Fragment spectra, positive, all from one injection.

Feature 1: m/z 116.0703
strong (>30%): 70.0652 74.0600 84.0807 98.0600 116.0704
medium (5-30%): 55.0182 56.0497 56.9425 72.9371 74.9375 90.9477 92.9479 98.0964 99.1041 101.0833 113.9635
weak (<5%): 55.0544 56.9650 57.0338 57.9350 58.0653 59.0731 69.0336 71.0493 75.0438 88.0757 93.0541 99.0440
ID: Likely formula C5H9NO2 ([M+H]+, ion C5H10NO2+). RT 3.3 min.
Assigned peaks: 55.0182 = C3H3O+ (C2H7NO lost); 55.0544 = C4H7+ (CH3NO2 lost); 56.0497 = C3H6N+ (C2H4O2 lost); 58.0653 = C3H8N+ (C2H2O2 lost); 70.0652 = C4H8N+ (CH2O2 lost); 74.0600 = C3H8NO+ (C2H2O lost); 88.0757 = C4H10NO+ (CO lost); 98.0600 = C5H8NO+ (H2O lost); 99.0440 = C5H7O2+ (NH3 lost); 116.0704 = C5H10NO2+ precursor

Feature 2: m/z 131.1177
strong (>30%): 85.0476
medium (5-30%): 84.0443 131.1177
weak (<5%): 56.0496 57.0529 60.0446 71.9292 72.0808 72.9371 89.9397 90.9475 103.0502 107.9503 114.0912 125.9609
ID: Best ion formula, uncertain: C6H15N2O+. Much of the strong signal is not assigned to this ion. RT 3.3 min.

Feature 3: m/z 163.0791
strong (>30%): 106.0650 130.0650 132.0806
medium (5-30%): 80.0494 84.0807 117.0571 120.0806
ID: Best ion formula, uncertain: C6H12NO4+. The selected precursor is its M+1 isotope peak. RT 3.3 min.

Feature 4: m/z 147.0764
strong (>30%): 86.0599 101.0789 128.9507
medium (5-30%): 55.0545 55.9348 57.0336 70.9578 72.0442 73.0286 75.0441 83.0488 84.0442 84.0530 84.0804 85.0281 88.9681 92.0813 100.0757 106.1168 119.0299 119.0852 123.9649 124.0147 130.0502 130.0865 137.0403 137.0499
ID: Likely formula C5H10N2O3 ([M+H]+, ion C5H11N2O3+). RT 3.3 min.

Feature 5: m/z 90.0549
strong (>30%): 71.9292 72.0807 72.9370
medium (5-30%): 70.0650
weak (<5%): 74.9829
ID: Best ion formula, uncertain: C3H8NO2+. Much of the strong signal is not assigned to this ion. RT 3.3 min.

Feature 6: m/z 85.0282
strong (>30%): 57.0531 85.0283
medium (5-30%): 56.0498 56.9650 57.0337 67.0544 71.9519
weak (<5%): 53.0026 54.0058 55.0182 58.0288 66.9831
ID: Ion formula C4H5O2+; adduct and structure open. RT 3.2 min.

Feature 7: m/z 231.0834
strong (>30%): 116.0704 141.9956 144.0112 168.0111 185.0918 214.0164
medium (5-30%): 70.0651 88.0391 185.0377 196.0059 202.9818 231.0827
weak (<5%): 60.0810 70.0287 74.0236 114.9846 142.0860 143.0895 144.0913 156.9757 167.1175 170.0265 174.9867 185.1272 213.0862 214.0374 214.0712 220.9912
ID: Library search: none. No formula scored well. Low-mass fragments fit 88.0391 C3H6NO2+, 70.0651 C4H8N+. RT 3.2 min.

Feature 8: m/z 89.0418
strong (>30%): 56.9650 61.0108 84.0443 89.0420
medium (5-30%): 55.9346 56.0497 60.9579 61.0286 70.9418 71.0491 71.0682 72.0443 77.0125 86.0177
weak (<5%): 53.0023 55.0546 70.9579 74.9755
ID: Likely formula C4H8S ([M+H]+, ion C4H9S+). Much of the strong signal is not assigned to this ion. RT 3.3 min.

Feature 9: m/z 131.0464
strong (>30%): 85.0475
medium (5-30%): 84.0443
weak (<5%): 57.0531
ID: Best ion formula, uncertain: C7H8NaO+. This ion alone may not settle the call. Much of the strong signal is not assigned to this ion. RT 3.2 min.

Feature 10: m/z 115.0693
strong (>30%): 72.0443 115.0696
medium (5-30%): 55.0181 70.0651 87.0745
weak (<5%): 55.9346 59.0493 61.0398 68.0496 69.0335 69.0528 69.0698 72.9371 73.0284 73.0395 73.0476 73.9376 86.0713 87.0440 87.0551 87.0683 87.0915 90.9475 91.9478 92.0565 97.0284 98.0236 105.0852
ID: Likely formula C4H7N3O ([M+H]+, ion C4H8N3O+). The selected precursor is its M+1 isotope peak. RT 3.2 min.

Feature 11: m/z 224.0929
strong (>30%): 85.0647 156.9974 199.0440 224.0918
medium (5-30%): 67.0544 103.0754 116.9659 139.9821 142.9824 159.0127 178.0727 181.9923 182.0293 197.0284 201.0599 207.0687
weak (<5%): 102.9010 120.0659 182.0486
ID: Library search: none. No formula scored well. Low-mass fragments fit 103.0754 C5H11O2+, 85.0647 C5H9O+, 67.0544 C5H7+. RT 3.2 min.

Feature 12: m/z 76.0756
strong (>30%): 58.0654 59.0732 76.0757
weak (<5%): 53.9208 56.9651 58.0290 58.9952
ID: [M+H]+ of C3H9NO; best candidate, uncertain: Trimethylamine N-oxide, C[N+](C)(C)[O-]. RT 3.3 min.
Assigned peaks: 58.0654 = C3H8N+ (H2O lost); 76.0757 = C3H10NO+ precursor
Possible structures for C3H9NO [M+H]+ (probability): Trimethylamine N-oxide, C[N+](C)(C)[O-]: 0.54; not listed: 0.46

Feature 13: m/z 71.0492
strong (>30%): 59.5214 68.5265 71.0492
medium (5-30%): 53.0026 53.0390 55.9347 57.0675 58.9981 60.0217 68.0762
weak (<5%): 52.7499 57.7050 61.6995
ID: Best ion formula, uncertain: C4H7O+. A better scan would help confirm this. RT 3.3 min.

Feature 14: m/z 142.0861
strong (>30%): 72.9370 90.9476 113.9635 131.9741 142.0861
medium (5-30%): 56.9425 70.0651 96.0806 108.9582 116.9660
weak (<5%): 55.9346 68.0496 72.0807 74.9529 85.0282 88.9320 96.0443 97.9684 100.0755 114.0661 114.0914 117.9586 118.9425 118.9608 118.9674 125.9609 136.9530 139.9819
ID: Best ion formula, uncertain: C7H12NO2+. Much of the strong signal is not assigned to this ion. RT 3.3 min.

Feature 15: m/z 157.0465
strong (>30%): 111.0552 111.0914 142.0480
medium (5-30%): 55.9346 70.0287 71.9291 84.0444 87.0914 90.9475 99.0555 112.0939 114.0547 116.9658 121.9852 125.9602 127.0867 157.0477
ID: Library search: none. No formula scored well. Low-mass fragments fit 111.0552 C5H7N2O+, 99.0555 C4H7N2O+, 84.0444 C4H6NO+. RT 3.2 min.

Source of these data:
Organism: Homo sapiens
Treatment: smokers
Method: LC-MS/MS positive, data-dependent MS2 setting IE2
Material: urine
Title: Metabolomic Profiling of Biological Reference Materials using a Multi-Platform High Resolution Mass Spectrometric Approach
